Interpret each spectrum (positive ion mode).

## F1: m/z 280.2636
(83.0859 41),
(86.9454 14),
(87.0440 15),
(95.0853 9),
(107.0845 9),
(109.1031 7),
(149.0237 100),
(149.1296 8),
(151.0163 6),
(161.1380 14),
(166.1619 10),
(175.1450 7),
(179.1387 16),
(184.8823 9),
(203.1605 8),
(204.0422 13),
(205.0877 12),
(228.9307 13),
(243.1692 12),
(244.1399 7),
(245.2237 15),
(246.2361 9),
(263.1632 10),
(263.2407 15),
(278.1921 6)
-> Best ion formula, uncertain: C18H34NO+. Some main peaks are unassigned, so the spectrum may be mixed. Elutes at 5.4 min.

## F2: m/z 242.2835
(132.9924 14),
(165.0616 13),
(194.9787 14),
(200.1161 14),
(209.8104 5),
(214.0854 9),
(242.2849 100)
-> Best ion formula, uncertain: C16H36N+. Elutes at 4.2 min.

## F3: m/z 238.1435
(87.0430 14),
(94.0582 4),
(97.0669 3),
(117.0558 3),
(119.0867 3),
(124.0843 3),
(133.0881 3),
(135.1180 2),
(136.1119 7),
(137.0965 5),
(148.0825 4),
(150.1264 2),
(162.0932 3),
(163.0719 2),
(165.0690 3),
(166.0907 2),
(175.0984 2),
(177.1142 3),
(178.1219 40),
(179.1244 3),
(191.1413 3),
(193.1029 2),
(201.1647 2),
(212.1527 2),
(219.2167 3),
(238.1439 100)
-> Likely formula C13H19NO3 ([M+H]+, ion C13H20NO3+). Elutes at 3.3 min.
Fragment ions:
238.1439 C13H20NO3+ precursor
178.1219 C11H16NO+ (loss of C2H4O2)
137.0965 C9H13O+
136.1119 C9H14N+
87.0430 C4H7O2+

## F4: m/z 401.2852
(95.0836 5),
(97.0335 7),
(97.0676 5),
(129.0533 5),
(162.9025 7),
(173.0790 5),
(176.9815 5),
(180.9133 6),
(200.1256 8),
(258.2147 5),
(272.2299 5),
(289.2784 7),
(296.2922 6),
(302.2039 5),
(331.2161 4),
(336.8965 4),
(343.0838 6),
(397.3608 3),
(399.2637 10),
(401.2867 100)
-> Best ion formula, uncertain: C20H42NaO6+. This ion alone may not settle the call. Elutes at 4.2 min.

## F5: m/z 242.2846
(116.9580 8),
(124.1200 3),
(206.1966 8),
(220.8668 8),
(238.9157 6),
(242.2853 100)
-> Ion formula C16H36N+; adduct and structure open. Elutes at 4.6 min.

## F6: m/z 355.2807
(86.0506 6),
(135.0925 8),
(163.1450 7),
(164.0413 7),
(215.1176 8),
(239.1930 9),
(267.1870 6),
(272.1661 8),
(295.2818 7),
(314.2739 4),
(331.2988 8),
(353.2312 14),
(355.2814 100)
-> Best ion formula, uncertain: C19H40NaO4+. This ion alone may not settle the call. Elutes at 5.1 min.

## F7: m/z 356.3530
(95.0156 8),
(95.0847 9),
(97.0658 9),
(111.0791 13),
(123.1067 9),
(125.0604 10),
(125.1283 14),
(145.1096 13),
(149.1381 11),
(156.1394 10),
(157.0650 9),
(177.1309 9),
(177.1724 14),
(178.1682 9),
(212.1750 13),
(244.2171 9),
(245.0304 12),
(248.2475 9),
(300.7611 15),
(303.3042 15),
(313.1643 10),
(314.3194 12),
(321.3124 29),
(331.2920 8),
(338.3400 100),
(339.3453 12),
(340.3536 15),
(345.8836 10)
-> Ion formula C22H46NO2+; adduct and structure open. This scan alone may not settle the call. Elutes at 5.7 min.

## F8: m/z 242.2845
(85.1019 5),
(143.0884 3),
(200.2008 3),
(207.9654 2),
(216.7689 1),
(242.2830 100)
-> Ion formula C16H36N+; adduct and structure open. Elutes at 6.5 min.

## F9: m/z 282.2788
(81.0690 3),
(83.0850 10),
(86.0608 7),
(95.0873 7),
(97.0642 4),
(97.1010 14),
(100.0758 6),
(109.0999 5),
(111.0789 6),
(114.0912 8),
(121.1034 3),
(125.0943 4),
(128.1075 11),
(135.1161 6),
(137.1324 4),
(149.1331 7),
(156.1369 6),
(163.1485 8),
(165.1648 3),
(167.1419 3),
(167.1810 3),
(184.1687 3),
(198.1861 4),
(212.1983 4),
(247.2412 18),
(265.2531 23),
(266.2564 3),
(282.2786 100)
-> Tentatively the lipid FA 18:1 amide (C18H35NO, [M+H]+). Elutes at 6.0 min.
Fragment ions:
282.2786 C18H36NO+ precursor
265.2531 C18H33O+ (loss of NH3)
247.2412 C18H31+ (loss of H2O + NH3)
198.1861 C12H24NO+ (loss of C6H12)
184.1687 C11H22NO+ (loss of C7H14)
167.1419 C11H19O+
149.1331 C11H17+
137.1324 C10H17+
135.1161 C10H15+
128.1075 C7H14NO+
114.0912 C6H12NO+
100.0758 C5H10NO+
97.1010 C7H13+
97.0642 C6H9O+
86.0608 C4H8NO+
83.0850 C6H11+
81.0690 C6H9+

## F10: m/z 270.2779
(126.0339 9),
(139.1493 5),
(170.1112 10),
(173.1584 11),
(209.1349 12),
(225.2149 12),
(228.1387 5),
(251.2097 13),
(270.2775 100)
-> Best ion formula, uncertain: C17H36NO+. This scan alone may not settle the call. Elutes at 6.5 min.

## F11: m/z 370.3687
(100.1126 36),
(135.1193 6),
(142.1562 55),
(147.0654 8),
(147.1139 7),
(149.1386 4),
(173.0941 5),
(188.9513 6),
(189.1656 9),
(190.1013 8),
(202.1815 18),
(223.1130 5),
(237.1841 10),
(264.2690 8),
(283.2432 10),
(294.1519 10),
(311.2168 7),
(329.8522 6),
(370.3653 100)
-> Best ion formula, uncertain: C23H48NO2+. Elutes at 6.2 min.

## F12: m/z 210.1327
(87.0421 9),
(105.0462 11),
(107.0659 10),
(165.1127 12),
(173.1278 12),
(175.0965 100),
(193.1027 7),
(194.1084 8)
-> Candidate ion formulas, none certain: C8H20NO5+ (score 0.59, explains 42%). If C8H20NO5+: main product ions: 175.0965 C8H15O4+, 165.1127 C7H17O4+. Precursor loses H2O + NH3 to 175.0965. Elutes at 3.6 min.

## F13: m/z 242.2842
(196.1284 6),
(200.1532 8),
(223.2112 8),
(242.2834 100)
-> Ion formula C16H36N+; adduct and structure open. Elutes at 5.6 min.

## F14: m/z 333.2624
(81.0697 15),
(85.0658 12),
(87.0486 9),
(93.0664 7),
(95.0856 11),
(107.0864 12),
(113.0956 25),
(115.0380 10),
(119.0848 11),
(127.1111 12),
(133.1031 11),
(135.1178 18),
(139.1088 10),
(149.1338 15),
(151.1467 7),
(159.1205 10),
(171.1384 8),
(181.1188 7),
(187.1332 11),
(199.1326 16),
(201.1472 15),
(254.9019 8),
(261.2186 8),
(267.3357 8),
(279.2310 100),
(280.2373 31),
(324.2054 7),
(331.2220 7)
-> Best ion formula, uncertain: C18H37O5+. This scan alone may not settle the call. Elutes at 3.4 min.
Fragment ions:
279.2310 C18H31O2+ (loss of 3 H2O)
201.1472 C11H21O3+
187.1332 C10H19O3+
171.1384 C10H19O2+
127.1111 C8H15O+
119.0848 C9H11+
115.0380 C5H7O3+
113.0956 C7H13O+
107.0864 C8H11+
95.0856 C7H11+
81.0697 C6H9+
Chance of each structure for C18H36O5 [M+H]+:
Isophloionolic acid, O=C(O)CCCCCCCC(O)C(O)CCCCCCCCO 0.15
9,10,12-trihydroxyoctadecanoic acid, CCCCCCC(O)CC(O)C(O)CCCCCCCC(=O)O 0.08
9,10,13-trihydroxystearic acid, CCCCCC(O)CCC(O)C(O)CCCCCCCC(=O)O 0.04
none of these 0.73

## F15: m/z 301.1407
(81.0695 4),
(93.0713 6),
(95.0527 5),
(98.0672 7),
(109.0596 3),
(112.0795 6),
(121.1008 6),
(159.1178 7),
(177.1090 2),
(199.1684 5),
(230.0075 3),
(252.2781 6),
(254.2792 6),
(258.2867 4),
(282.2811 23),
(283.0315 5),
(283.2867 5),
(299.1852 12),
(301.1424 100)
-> Best ion formula, uncertain: C16H22NaO4+. This scan alone may not settle the call. Elutes at 4.9 min.

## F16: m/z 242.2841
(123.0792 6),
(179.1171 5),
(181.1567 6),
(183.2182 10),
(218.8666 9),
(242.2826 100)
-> Ion formula C16H36N+; adduct and structure open. Elutes at 5.1 min.

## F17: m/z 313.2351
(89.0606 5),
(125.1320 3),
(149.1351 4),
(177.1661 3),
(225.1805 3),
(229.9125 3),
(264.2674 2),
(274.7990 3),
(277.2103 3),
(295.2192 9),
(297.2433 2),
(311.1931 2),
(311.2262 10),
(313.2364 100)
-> Best ion formula, uncertain: C18H33O4+. This scan alone may not settle the call. Elutes at 4.2 min.

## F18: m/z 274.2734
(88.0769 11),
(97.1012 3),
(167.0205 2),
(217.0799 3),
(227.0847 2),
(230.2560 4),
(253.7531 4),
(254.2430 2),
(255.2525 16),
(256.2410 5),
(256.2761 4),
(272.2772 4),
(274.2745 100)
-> Ion formula C16H36NO2+; adduct and structure open. This scan alone may not settle the call. Elutes at 3.9 min.

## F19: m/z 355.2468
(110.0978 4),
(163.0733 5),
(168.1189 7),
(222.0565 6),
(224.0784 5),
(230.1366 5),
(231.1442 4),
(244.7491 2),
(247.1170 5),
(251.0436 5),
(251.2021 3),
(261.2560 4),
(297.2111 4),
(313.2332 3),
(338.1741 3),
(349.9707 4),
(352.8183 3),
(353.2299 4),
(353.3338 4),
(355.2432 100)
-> Ion formula C18H36NaO5+; adduct and structure open. This ion alone may not settle the call. Elutes at 3.4 min.

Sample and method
Instrument: maXis
Study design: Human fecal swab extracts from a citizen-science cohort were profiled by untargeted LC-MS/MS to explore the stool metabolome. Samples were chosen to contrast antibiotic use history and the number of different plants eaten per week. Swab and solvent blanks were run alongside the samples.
Run type: blank
Title: AMG 500 09202016
Keywords: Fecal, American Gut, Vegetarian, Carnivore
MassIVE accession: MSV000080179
